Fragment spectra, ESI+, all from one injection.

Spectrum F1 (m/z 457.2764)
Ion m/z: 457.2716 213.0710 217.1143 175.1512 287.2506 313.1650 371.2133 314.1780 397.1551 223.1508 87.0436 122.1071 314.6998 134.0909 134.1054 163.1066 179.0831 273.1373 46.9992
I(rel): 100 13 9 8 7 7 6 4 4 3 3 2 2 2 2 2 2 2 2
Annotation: Fragments with one fitting formula: 163.1066 C6H15N2O3+, 87.0436 C4H7O2+. Observed at 12.3 min.

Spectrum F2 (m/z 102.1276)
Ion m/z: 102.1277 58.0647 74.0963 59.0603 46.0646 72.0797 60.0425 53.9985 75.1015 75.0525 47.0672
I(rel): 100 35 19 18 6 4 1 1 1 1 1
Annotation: [M+H]+ of C6H15N, probably Triethylamine, CCN(CC)CC. Class: Organonitrogen compounds. Observed at 12.3 min.
Peaks: 102.1277: C6H16N+ precursor; 74.0963: C4H12N+ loss of C2H4; 72.0797: C4H10N+ loss of C2H6; 58.0647: C3H8N+ loss of C3H8; 46.0646: C2H8N+ loss of C4H8
Chance of each structure for C6H15N [M+H]+: Triethylamine, CCN(CC)CC 0.82; other 0.18

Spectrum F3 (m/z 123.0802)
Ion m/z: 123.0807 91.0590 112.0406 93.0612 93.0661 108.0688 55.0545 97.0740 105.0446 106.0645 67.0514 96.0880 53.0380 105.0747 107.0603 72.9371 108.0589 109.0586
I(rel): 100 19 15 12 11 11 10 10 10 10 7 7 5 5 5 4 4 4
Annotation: Ion formula probably C8H11O+. Observed at 12.4 min.

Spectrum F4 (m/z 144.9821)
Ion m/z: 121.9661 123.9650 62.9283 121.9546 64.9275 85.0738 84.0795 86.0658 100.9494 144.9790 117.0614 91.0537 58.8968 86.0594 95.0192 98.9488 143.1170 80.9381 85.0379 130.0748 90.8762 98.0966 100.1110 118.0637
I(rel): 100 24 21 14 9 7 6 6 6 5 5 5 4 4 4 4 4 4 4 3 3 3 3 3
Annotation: Reads as inorganic or metal-containing ion. Observed at 12.4 min.

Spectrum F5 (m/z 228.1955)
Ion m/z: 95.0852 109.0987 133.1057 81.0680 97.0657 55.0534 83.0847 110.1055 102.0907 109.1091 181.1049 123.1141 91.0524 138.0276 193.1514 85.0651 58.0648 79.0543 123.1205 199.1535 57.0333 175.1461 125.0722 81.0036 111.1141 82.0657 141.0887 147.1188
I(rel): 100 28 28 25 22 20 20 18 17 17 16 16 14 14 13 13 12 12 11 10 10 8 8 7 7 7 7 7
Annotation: Ion formula probably C13H26NO2+. Observed at 12.4 min.
Peaks: 97.0657: C6H9O+ loss of C7H17NO; 95.0852: C7H11+ loss of C6H15NO2; 85.0651: C5H9O+ loss of C8H17NO; 83.0847: C6H11+ loss of C7H15NO2; 79.0543: C6H7+ loss of C7H19NO2; 57.0333: C3H5O+ loss of C10H21NO; 55.0534: C4H7+ loss of C9H19NO2

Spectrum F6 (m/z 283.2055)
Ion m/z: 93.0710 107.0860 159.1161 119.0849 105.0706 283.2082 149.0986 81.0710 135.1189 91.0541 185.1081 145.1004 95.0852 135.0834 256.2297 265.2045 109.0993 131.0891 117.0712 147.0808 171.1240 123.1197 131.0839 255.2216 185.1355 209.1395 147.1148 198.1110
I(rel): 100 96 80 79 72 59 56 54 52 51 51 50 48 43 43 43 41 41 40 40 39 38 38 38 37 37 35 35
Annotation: Ranked ion formulas (unconfirmed): C20H27O+ (score 0.68, explains 55%). Assuming C20H27O+: fragment formulas: 159.1161 C12H15+, 147.0808 C10H11O+, 145.1004 C11H13+, 119.0849 C9H11+, 107.0860 C8H11+, 105.0706 C8H9+, 95.0852 C7H11+, 93.0710 C7H9+, 91.0541 C7H7+, 81.0710 C6H9+. Observed at 12.2 min.

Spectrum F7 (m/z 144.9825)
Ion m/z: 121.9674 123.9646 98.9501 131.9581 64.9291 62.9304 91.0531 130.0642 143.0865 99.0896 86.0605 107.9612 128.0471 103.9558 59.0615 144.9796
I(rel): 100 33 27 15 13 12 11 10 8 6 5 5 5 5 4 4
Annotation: Reads as inorganic or metal-containing ion. Observed at 12.4 min.

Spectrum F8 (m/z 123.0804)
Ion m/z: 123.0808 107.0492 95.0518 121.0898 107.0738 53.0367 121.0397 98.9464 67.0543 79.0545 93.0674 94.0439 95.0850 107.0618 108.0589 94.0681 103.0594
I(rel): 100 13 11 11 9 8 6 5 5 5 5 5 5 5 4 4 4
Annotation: Ion formula probably C8H11O+. Observed at 12.3 min.

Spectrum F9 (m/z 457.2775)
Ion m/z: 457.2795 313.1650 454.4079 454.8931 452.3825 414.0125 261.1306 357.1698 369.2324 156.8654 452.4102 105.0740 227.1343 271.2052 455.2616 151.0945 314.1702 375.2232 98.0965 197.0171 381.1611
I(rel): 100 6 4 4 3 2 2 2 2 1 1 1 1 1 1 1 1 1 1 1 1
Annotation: Ion formula probably C22H42NaO8+. This ion alone may not settle the call. Observed at 12.4 min.

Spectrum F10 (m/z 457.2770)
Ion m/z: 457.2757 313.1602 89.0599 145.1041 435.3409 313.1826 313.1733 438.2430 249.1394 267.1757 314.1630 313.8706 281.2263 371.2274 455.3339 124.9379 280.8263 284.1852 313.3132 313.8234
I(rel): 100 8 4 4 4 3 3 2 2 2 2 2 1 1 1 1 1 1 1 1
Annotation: Ion formula probably C22H42NaO8+. This ion alone may not settle the call. Observed at 12.4 min.

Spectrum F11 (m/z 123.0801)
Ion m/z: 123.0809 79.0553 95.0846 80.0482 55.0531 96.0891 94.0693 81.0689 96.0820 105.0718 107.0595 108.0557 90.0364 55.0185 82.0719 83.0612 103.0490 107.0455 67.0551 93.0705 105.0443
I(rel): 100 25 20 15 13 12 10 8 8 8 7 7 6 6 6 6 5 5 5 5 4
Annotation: The ion is C8H11O+. Observed at 12.4 min.

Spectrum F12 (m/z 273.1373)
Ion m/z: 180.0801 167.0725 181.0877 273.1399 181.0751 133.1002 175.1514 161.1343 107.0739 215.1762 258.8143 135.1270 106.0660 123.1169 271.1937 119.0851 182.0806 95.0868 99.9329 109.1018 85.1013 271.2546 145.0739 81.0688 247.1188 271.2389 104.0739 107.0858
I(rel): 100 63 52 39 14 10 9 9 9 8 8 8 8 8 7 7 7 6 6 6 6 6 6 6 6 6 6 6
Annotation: Ion formula probably C19H17N2+. Observed at 12.3 min.
Peaks: 273.1399: C19H17N2+ precursor; 181.0877: C13H11N+•; 181.0751: C12H9N2+ loss of C7H8; 180.0801: C13H10N+ loss of C6H7N; 167.0725: C12H9N+•; 119.0851: C9H11+ loss of C10H6N2; 107.0858: C8H11+ loss of C11H6N2; 106.0660: C7H8N+ loss of C12H9N; 81.0688: C6H9+ loss of C13H8N2

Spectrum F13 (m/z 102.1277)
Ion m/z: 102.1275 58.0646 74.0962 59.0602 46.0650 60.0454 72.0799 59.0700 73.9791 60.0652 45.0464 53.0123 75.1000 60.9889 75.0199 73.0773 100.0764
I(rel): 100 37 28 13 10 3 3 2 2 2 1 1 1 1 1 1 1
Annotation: [M+H]+ of C6H15N, probably Triethylamine, CCN(CC)CC. Class: Organonitrogen compounds. Observed at 12.3 min.
Peaks: 102.1275: C6H16N+ precursor; 74.0962: C4H12N+ loss of C2H4; 72.0799: C4H10N+ loss of C2H6; 58.0646: C3H8N+ loss of C3H8; 46.0650: C2H8N+ loss of C4H8
Chance of each structure for C6H15N [M+H]+: Triethylamine, CCN(CC)CC 0.82; other 0.18

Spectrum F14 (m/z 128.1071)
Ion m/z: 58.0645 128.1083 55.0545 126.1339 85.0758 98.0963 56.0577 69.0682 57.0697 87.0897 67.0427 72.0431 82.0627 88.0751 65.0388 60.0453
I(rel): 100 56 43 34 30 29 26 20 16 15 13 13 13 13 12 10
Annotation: C7H14NO+; most likely C7H13NO as [M+H]+. No structure assigned. Observed at 12.5 min.
Peaks: 128.1083: C7H14NO+ precursor; 98.0963: C6H12N+ loss of CH2O; 88.0751: C4H10NO+ loss of C3H4; 65.0388: C5H5+ loss of C2H9NO; 60.0453: C2H6NO+ loss of C5H8; 58.0645: C3H8N+ loss of C4H6O; 57.0697: C4H9+ loss of C3H5NO; 55.0545: C4H7+ loss of C3H7NO

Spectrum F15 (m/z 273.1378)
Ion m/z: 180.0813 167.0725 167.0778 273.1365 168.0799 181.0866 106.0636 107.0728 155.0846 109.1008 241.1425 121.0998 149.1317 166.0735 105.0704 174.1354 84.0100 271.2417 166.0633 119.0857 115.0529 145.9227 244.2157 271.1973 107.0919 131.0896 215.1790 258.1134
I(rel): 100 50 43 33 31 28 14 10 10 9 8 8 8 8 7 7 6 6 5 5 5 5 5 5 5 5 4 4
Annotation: Ion formula probably C19H17N2+. Observed at 12.2 min.
Peaks: 273.1365: C19H17N2+ precursor; 180.0813: C13H10N+ loss of C6H7N; 168.0799: C12H10N+ loss of C7H7N; 167.0725: C12H9N+•; 155.0846: C12H11+ loss of C7H6N2; 119.0857: C9H11+ loss of C10H6N2; 107.0728: C7H9N+•; 105.0704: C8H9+ loss of C11H8N2

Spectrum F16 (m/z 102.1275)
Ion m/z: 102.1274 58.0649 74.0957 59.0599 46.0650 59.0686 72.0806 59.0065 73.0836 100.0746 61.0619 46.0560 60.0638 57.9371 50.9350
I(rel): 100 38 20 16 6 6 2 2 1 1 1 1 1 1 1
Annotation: Tentatively Triethylamine, CCN(CC)CC (C6H15N, [M+H]+). This spectrum alone may not be enough to confirm it. Observed at 12.3 min.
Peaks: 102.1274: C6H16N+ precursor; 74.0957: C4H12N+ loss of C2H4; 72.0806: C4H10N+ loss of C2H6; 58.0649: C3H8N+ loss of C3H8; 46.0650: C2H8N+ loss of C4H8
Chance of each structure for C6H15N [M+H]+: Triethylamine, CCN(CC)CC 0.51; other 0.49

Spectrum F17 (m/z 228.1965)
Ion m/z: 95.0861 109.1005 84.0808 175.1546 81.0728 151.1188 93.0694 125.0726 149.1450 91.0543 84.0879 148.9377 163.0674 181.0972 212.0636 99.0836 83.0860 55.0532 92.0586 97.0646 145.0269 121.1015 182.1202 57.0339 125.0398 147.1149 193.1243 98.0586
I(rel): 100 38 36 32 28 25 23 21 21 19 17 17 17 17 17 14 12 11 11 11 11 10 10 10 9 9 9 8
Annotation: Ion formula probably C13H26NO2+. Observed at 12.4 min.
Peaks: 121.1015: C9H13+ loss of C4H13NO2; 109.1005: C8H13+ loss of C5H13NO2; 97.0646: C6H9O+ loss of C7H17NO; 95.0861: C7H11+ loss of C6H15NO2; 93.0694: C7H9+ loss of C6H17NO2; 91.0543: C7H7+ loss of C6H19NO2; 83.0860: C6H11+ loss of C7H15NO2; 57.0339: C3H5O+ loss of C10H21NO; 55.0532: C4H7+ loss of C9H19NO2

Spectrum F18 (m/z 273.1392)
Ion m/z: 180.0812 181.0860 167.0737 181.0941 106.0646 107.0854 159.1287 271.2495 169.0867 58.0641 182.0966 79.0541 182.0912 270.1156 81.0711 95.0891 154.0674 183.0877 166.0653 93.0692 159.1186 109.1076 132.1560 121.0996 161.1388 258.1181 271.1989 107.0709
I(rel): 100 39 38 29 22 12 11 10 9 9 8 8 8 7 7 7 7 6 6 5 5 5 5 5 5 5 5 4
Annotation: C19H17N2+; most likely C19H16N2 as [M+H]+. No structure assigned. A better scan would help confirm this. Observed at 12.3 min.
Peaks: 180.0812: C13H10N+ loss of C6H7N; 167.0737: C12H9N+•; 166.0653: C12H8N+ loss of C7H9N; 107.0854: C8H11+ loss of C11H6N2; 106.0646: C7H8N+ loss of C12H9N; 93.0692: C7H9+ loss of C12H8N2; 79.0541: C6H7+ loss of C13H10N2; 58.0641: C3H8N+

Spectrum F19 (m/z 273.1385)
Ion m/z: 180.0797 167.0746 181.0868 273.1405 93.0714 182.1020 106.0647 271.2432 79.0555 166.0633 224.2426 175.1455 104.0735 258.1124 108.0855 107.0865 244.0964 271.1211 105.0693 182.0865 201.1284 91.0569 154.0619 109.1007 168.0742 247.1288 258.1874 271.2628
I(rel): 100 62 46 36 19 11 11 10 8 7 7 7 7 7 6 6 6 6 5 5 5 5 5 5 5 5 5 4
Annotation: Ion formula probably C19H17N2+. A better scan would help confirm this. Observed at 12.3 min.

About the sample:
Organism: Dictyotales
Mass spectrometer: UHPLC-ESI-MS qTof
Preparation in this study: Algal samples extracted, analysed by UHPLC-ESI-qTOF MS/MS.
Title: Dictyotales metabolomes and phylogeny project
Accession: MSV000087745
